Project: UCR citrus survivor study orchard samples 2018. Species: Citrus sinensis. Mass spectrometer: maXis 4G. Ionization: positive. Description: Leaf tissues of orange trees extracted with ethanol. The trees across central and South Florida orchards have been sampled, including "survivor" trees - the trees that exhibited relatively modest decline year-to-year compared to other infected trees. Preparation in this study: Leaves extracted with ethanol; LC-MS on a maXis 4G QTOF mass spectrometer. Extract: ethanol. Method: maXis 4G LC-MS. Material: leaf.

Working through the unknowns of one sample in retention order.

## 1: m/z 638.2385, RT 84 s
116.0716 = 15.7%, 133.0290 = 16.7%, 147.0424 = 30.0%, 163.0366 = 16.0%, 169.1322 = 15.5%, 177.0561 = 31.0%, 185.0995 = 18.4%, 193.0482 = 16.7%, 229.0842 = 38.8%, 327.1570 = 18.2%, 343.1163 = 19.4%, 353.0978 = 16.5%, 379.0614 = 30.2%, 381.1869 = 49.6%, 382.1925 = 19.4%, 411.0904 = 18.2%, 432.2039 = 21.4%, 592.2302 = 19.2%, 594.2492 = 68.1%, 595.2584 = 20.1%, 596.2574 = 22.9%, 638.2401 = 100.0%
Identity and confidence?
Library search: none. No confident formula. Mass differences fit CO2 to 594.2492, CH2O2 to 592.2302.

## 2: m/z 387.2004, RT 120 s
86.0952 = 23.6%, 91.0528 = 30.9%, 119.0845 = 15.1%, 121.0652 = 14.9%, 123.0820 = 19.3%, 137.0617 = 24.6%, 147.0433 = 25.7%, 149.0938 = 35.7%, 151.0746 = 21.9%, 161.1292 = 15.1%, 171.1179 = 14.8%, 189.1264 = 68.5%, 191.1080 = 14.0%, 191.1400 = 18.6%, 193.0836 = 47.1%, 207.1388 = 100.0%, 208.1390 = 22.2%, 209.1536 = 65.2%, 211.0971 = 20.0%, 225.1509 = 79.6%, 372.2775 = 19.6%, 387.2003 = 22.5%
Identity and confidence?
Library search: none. No confident formula. Low-mass fragments fit 121.0652 C8H9O+.

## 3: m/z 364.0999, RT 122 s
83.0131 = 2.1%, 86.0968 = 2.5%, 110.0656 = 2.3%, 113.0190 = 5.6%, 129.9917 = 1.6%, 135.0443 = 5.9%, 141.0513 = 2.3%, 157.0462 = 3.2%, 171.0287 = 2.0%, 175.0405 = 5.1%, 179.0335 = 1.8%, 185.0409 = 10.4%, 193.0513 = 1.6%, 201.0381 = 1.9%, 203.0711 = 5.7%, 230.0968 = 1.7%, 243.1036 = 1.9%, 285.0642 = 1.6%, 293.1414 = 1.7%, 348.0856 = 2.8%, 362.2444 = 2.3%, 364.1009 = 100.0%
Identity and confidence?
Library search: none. No confident formula. Low-mass fragments fit 86.0968 C5H12N+, 83.0131 C4H3O2+.

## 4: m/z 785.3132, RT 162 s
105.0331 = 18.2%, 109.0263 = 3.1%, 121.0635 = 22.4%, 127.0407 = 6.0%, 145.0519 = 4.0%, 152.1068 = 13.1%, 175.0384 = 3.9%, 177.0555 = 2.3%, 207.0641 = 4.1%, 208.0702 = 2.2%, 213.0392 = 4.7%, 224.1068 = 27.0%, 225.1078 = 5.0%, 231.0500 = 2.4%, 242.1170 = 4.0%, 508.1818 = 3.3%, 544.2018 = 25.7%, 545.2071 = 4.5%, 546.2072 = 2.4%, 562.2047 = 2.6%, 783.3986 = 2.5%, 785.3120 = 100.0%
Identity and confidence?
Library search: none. No confident formula. Low-mass fragments fit 152.1068 C9H14NO+.

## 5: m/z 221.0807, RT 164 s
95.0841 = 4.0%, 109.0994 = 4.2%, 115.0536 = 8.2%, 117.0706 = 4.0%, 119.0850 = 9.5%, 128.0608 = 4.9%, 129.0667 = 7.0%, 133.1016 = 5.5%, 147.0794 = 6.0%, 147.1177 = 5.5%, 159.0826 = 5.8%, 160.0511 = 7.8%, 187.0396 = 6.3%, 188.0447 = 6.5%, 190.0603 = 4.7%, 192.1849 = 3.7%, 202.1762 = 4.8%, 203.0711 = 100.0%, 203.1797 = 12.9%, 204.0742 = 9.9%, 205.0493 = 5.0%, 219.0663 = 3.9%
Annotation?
Ion C12H13O4+, likely [M+H]+ of C12H12O4; structure open. (p = 0.77).
Fragment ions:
  115.0536: C9H7+
  117.0706: C9H9+
  119.0850: C9H11+
  133.1016: C10H13+
  147.0794: C10H11O+
  187.0396: C11H7O3+
  203.0711: C12H11O3+
  205.0493: C11H9O4+

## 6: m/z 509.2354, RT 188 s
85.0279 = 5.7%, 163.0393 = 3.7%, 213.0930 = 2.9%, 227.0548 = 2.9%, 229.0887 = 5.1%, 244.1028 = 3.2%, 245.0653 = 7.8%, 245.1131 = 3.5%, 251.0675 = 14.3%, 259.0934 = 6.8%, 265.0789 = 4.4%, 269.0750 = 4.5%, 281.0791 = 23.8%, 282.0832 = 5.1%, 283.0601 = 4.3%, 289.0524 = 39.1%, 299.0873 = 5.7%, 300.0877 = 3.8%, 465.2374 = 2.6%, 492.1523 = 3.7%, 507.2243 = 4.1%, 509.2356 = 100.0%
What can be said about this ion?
Ion formula probably C24H38NaO10+. Another ion of the same compound would help confirm this. (p = 0.56).
Fragment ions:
  85.0279: C4H5O2+
  163.0393: C9H7O3+
  227.0548: C10H11O6+
  245.0653: C10H13O7+
  259.0934: C13H16NaO4+
  289.0524: C9H14NaO9+
  509.2356: precursor

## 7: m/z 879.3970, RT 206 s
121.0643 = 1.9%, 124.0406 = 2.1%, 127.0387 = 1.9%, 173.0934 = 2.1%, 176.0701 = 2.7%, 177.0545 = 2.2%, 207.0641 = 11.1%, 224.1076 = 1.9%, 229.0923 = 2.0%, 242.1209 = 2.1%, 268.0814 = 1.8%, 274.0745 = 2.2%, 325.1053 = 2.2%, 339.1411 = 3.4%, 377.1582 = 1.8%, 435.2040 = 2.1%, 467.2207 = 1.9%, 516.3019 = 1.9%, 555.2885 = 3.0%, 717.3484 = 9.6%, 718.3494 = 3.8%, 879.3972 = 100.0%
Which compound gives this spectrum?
Ion C42H64NaO18+, likely [M+Na]+ of C42H64O18; structure open. Another ion of the same compound would help confirm this. (p = 0.74).
Fragment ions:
  121.0643: C8H9O+
  127.0387: C6H7O3+
  173.0934: C10H14NaO+
  177.0545: C10H9O3+
  207.0641: C11H11O4+
  229.0923: C7H17O8+
  339.1411: C15H24NaO7+

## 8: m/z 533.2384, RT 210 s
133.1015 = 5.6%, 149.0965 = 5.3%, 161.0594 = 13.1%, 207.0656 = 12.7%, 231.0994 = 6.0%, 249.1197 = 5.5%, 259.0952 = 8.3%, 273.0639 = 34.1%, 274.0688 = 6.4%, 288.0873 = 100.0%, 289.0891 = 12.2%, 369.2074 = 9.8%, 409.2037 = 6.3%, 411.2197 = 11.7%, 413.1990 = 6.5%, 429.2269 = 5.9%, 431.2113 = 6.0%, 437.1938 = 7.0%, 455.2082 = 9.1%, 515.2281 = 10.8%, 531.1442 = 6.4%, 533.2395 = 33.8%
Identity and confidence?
Ion formula probably C29H33N4O6+. (p = 0.58).
Fragment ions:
  133.1015: C10H13+
  149.0965: C10H13O+
  161.0594: C10H9O2+
  249.1197: C8H17N4O5+
  259.0952: C15H15O4+
  273.0639: C14H11NO5+•
  288.0873: C15H14NO5+
  455.2082: C27H27N4O3+
  515.2281: C29H31N4O5+
  533.2395: precursor
Ranked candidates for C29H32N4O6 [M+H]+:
  COc1ccc(C2C(=C(O)c3cnn(-c4ccccc4)c3C)C(=O)C(=O)N2CCN2CCOCC2)cc1OC, p=0.14
  COc1cccc(C2C(=C(O)c3cnn(-c4ccccc4)c3C)C(=O)C(=O)N2CCN2CCOCC2)c1OC, p=0.04
  none of these, p=0.82

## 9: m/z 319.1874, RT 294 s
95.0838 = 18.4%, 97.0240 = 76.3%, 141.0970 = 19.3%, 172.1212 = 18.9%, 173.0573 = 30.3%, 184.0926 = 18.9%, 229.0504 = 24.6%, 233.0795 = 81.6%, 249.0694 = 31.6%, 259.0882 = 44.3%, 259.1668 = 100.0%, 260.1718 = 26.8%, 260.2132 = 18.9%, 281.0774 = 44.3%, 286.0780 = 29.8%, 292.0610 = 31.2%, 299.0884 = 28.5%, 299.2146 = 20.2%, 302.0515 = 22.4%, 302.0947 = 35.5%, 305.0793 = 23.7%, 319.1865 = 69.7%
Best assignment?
Ion formula probably C17H28NaO4+. Much of the strong signal is not assigned to this ion.

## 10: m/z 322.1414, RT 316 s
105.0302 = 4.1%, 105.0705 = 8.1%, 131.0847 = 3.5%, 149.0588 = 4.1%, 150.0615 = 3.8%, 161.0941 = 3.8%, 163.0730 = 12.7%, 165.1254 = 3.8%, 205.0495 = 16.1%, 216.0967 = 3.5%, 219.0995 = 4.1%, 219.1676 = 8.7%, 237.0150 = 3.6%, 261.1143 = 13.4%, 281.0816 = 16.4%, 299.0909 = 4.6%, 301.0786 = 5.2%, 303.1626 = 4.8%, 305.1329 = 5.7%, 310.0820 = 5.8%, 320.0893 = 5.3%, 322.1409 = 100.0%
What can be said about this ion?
Ion formula probably C18H21NNaO3+.

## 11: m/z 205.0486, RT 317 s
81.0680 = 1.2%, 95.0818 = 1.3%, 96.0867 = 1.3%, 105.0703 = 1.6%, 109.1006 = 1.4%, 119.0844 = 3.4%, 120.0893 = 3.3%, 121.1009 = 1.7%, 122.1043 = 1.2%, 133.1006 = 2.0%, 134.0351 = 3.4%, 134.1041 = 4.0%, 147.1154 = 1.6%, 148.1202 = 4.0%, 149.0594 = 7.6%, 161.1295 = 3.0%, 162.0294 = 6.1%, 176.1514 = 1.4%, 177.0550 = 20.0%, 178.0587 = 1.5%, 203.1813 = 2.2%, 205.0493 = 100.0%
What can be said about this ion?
Ion C11H9O4+, likely [M+H]+ of C11H8O4; structure open. This scan alone may not settle the call. (p = 0.77).
Fragment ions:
  105.0703: C8H9+
  134.0351: C8H6O2+•
  149.0594: C9H9O2+
  177.0550: C10H9O3+
  205.0493: precursor

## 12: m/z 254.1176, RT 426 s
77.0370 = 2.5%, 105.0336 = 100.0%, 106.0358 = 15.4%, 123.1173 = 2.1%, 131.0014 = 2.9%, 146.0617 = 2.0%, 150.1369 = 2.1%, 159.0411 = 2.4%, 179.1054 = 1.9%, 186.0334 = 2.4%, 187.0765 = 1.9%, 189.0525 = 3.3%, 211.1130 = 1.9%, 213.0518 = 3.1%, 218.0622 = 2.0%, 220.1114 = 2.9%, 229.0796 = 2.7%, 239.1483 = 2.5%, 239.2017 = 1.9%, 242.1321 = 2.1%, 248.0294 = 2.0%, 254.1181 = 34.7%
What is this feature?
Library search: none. Tentative formulas, best first: C16H16NO2+ 0.42.

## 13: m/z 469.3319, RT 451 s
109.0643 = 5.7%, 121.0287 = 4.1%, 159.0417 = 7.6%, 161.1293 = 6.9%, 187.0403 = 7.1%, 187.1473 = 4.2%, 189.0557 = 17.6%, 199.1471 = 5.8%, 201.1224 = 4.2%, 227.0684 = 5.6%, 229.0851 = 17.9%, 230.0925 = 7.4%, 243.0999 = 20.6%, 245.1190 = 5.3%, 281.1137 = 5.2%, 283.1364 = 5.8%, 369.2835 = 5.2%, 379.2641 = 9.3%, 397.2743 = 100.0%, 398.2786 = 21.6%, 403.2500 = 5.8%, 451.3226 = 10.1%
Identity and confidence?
Ion formula probably C30H45O4+. (p = 0.83).
Fragment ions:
  109.0643: C7H9O+
  121.0287: C7H5O2+
  187.1473: C14H19+
  199.1471: C15H19+
  229.0851: C14H13O3+
  379.2641: C26H35O2+
  397.2743: C26H37O3+
  451.3226: C30H43O3+

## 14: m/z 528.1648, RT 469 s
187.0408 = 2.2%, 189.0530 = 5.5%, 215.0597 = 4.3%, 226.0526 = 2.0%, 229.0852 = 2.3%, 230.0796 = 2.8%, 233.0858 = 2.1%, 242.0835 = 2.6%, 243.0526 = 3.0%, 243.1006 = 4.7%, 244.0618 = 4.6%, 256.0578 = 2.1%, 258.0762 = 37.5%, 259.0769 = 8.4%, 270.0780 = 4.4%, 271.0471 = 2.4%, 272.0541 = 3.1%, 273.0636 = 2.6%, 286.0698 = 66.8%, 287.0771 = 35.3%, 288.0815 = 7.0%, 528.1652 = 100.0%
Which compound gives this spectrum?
Ion formula probably C30H26NO8+. (p = 0.82).
Fragment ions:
  230.0796: C13H12NO3+
  243.1006: C15H15O3+
  258.0762: C14H12NO4+
  272.0541: C14H10NO5+
  286.0698: C15H12NO5+
  287.0771: C12H15O8+
  528.1652: precursor

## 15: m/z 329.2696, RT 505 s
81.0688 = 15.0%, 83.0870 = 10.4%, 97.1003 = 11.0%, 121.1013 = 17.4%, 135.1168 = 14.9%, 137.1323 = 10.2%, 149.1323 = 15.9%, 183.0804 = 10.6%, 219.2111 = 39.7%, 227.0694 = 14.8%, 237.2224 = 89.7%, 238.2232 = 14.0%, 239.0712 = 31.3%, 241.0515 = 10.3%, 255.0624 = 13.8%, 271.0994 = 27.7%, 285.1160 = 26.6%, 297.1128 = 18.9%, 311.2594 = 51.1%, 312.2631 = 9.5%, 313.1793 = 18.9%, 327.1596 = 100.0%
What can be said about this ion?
Ion formula probably C19H37O4+.
